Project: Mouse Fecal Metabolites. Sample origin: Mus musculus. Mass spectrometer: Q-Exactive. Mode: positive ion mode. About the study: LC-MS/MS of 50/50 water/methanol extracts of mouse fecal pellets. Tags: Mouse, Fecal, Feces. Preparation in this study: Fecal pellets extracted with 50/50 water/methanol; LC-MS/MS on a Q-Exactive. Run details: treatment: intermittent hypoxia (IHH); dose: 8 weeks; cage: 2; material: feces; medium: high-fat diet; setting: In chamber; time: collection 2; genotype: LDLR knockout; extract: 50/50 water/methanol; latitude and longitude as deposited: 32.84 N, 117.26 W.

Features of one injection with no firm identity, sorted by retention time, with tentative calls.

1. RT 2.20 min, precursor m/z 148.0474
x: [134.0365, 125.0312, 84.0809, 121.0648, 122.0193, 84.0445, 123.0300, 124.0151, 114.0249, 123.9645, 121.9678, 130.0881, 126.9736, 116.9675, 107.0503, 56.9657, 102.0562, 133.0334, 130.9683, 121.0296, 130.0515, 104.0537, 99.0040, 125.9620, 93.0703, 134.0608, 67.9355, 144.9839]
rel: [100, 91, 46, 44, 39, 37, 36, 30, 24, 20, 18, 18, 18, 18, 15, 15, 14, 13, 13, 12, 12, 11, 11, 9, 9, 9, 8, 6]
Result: Low-mass fragments fit 84.0445 C4H6NO+. Formula: undetermined. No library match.

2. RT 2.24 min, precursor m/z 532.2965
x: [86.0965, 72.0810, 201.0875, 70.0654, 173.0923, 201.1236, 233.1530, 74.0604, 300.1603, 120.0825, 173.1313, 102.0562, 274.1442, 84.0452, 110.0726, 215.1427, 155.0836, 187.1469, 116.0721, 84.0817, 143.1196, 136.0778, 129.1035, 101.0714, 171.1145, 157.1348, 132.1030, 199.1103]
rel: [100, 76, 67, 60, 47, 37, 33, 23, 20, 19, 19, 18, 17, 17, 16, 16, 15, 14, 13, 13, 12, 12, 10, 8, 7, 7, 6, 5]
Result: Likely formula C23H41N5O9 ([M+H]+, ion C23H42N5O9+). Confidence 0.89.

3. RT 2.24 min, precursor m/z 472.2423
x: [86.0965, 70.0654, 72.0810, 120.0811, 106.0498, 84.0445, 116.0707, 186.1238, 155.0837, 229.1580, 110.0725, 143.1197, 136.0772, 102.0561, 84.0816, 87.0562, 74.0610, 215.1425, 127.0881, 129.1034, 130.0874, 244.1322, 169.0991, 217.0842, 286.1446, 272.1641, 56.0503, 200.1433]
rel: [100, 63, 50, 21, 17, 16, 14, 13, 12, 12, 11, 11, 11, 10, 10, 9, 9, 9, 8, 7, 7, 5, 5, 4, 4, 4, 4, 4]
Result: Low-mass fragments fit 120.0811 C8H10N+, 116.0707 C5H10NO2+, 106.0498 C3H8NO3+, 86.0965 C5H12N+, 84.0816 C5H10N+, 84.0445 C4H6NO+, 72.0810 C4H10N+, 70.0654 C4H8N+. Formula: undetermined. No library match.

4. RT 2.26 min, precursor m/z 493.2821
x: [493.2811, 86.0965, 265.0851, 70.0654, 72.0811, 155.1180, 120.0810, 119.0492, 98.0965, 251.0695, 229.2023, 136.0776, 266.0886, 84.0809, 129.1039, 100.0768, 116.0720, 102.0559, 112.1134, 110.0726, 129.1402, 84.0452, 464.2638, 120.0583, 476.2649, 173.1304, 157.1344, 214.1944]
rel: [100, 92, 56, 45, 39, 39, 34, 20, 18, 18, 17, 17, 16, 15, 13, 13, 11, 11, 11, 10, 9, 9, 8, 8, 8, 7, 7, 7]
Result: Peaks explained: 265.0851 C17H13O3+, 155.1180 C8H15N2O+, 120.0810 C8H10N+, 86.0965 C5H12N+, 72.0811 C4H10N+, 70.0654 C4H8N+. Tentative composition C28H37N4O4+. Confidence 0.50.
Chance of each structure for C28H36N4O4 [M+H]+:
  O=C1C2c3cc(ccc3OC2c2ccc(O)cc2)C2CC(O)=NCCCN1CCCCNCCCN2 0.21
  none of these 0.79

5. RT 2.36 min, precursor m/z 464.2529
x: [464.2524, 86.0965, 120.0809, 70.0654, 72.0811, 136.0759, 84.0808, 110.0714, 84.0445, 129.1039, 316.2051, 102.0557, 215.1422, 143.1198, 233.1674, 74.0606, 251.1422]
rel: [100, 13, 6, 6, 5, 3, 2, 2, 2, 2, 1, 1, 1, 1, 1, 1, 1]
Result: Tentative composition C22H34N5O6+. This ion alone may not settle the call. Confidence 0.69.

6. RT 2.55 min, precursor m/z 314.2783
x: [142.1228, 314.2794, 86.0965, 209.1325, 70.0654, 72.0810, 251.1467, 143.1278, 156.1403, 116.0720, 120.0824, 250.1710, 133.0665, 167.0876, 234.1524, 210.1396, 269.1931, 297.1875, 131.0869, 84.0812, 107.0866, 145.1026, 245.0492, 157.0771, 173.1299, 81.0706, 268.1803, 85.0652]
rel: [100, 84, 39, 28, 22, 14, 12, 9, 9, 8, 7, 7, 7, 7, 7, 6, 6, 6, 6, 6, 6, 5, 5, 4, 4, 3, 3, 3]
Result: Low-mass fragments fit 107.0866 C8H11+, 86.0965 C5H12N+, 84.0812 C5H10N+, 72.0810 C4H10N+, 70.0654 C4H8N+. Formula: undetermined. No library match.

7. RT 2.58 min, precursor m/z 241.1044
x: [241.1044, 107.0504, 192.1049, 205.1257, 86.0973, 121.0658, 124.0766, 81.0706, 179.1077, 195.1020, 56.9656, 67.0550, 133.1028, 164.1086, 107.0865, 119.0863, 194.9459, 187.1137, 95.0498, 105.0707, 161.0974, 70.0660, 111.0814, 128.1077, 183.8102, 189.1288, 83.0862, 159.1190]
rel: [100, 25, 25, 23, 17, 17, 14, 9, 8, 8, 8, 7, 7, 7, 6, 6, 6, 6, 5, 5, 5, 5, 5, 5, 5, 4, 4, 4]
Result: Low-mass fragments fit 111.0814 C7H11O+, 105.0707 C8H9+, 83.0862 C6H11+, 81.0706 C6H9+, 67.0550 C5H7+. Formula: undetermined. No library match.

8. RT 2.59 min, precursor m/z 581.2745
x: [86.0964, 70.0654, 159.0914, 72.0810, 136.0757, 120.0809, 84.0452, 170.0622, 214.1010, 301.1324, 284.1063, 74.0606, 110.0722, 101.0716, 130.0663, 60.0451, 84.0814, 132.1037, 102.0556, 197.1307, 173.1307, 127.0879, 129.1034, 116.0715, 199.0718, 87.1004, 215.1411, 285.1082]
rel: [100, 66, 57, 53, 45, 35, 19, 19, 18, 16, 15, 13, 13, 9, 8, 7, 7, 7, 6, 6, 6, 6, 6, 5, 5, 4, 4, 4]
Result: Low-mass fragments fit 159.0914 C10H11N2+, 120.0809 C8H10N+, 101.0716 C4H9N2O+, 86.0964 C5H12N+, 84.0452 C4H6NO+, 74.0606 C3H8NO+, 72.0810 C4H10N+, 70.0654 C4H8N+. Formula: undetermined. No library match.

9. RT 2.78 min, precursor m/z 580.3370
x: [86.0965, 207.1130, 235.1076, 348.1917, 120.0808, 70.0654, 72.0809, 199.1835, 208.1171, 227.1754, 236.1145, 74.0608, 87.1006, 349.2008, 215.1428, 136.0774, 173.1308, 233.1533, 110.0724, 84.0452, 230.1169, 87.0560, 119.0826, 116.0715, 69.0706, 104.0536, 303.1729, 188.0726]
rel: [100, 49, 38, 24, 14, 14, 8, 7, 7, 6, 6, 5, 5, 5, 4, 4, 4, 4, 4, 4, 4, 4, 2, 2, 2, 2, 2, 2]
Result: Likely formula C28H45N5O8 ([M+H]+, ion C28H46N5O8+). This scan alone may not settle the call. Confidence 0.78.

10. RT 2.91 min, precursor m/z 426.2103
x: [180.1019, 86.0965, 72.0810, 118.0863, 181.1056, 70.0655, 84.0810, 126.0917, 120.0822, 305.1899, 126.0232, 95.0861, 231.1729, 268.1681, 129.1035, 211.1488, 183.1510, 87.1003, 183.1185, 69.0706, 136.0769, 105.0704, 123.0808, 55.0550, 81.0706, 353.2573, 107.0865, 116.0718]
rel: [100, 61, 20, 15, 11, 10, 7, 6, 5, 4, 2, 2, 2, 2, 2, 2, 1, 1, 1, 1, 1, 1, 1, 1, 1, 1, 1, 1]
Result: Low-mass fragments fit 126.0917 C7H12NO+, 118.0863 C5H12NO2+, 86.0965 C5H12N+, 84.0810 C5H10N+, 72.0810 C4H10N+, 70.0655 C4H8N+. Formula: undetermined. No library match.

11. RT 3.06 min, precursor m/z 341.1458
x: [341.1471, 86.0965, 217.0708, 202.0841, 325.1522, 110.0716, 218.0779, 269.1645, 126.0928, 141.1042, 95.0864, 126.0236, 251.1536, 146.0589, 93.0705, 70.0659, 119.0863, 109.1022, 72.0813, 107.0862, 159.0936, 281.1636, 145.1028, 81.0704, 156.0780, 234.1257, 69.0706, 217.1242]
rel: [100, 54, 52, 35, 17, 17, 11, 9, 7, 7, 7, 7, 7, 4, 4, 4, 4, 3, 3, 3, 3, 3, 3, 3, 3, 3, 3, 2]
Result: Tentative composition C17H22N2NaO4+. This scan alone may not settle the call. Confidence 0.71.

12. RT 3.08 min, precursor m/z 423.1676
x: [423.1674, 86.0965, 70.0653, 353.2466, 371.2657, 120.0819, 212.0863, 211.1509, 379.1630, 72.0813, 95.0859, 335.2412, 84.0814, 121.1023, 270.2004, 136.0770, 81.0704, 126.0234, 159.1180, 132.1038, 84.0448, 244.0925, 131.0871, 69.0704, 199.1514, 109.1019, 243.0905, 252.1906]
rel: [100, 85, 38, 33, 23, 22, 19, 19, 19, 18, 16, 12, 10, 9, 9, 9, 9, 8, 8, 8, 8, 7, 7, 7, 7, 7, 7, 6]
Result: Likely formula C22H28N2O4 ([M+K]+, ion C22H28KN2O4+). This ion alone may not settle the call. Confidence 0.78.

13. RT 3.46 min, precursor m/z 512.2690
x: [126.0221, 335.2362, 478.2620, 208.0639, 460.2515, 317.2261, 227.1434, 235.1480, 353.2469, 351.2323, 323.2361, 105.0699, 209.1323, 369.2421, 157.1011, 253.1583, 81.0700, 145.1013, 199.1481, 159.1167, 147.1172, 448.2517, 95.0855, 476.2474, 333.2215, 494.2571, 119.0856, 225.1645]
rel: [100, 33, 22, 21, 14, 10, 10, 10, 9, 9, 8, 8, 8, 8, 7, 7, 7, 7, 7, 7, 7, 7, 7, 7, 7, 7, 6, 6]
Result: Likely formula C26H41NO7S ([M+H]+, ion C26H42NO7S+). Confidence 0.82.

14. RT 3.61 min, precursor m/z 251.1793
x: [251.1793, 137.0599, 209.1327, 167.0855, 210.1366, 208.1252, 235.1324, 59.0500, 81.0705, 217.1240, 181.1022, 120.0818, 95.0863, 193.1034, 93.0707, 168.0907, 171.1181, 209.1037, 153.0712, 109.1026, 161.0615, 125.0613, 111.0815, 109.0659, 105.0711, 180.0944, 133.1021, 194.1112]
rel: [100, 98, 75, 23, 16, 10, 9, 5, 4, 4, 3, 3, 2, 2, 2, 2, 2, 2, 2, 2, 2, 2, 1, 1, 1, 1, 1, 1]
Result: Losses from the precursor: C3H6 to 209.1327. Low-mass fragments fit 59.0500 C3H7O+. Formula: undetermined. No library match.

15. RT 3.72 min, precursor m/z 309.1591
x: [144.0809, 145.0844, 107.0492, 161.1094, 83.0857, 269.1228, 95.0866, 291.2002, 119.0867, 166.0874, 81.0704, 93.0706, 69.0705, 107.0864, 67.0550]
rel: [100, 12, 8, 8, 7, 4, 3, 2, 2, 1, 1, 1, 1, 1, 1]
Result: Tentative composition C19H21N2O2+. Confidence 0.68.

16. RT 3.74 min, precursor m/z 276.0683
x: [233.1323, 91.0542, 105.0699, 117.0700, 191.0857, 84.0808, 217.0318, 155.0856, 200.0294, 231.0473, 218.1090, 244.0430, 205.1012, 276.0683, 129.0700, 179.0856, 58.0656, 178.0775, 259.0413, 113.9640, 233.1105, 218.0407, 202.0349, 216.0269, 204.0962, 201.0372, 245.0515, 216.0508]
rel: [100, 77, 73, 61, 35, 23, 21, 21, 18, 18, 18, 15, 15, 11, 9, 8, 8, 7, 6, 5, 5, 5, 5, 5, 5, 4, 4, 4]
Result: Losses from the precursor: CH4O to 244.0430, CH3NO to 231.0473. Tentative composition C14H14NO3S+. This scan alone may not settle the call. Confidence 0.86.

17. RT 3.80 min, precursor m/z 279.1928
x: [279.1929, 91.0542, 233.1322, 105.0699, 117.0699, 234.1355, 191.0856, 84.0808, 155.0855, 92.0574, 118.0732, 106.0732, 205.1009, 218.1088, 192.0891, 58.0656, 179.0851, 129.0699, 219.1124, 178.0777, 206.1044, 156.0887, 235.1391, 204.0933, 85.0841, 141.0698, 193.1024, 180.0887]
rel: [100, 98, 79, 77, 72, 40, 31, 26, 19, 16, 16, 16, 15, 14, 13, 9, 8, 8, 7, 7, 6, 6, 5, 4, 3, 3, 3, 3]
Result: Losses from the precursor: C2H7N to 234.1355. Tentative composition C20H24N+. The selected precursor is its M+1 isotope peak. Confidence 0.85.

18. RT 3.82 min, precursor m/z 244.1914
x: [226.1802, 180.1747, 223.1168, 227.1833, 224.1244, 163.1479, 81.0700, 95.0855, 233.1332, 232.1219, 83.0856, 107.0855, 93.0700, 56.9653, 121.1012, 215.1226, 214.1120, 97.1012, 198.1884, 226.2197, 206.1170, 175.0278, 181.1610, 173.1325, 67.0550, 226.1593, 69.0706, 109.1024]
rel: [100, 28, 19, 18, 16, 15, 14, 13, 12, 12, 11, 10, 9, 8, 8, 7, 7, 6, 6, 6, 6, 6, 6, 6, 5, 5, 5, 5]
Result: Losses from the precursor: H2O to 226.1802, CH2O2 + H2O to 180.1747. Tentatively N-Undecanoylglycine, CCCCCCCCCCC(=O)NCC(=O)O or a related isomer (C13H25NO3, [M+H]+). Class: Carboxylic acids and derivatives. Confidence 0.59.
Chance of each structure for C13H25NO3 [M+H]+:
  N-Undecanoylglycine, CCCCCCCCCCC(=O)NCC(=O)O 0.47
  none of these 0.53

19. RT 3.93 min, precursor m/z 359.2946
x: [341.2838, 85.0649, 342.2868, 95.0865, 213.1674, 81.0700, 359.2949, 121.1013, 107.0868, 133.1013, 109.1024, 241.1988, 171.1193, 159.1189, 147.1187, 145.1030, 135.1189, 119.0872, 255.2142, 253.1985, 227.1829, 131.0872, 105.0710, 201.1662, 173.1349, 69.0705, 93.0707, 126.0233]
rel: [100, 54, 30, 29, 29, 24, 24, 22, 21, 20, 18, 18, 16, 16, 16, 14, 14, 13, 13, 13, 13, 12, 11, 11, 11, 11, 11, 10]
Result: Losses from the precursor: H2O to 341.2838. Low-mass fragments fit 133.1013 C10H13+, 121.1013 C9H13+, 105.0710 C8H9+, 95.0865 C7H11+, 93.0707 C7H9+, 81.0700 C6H9+, 69.0705 C5H9+. Formula: undetermined. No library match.
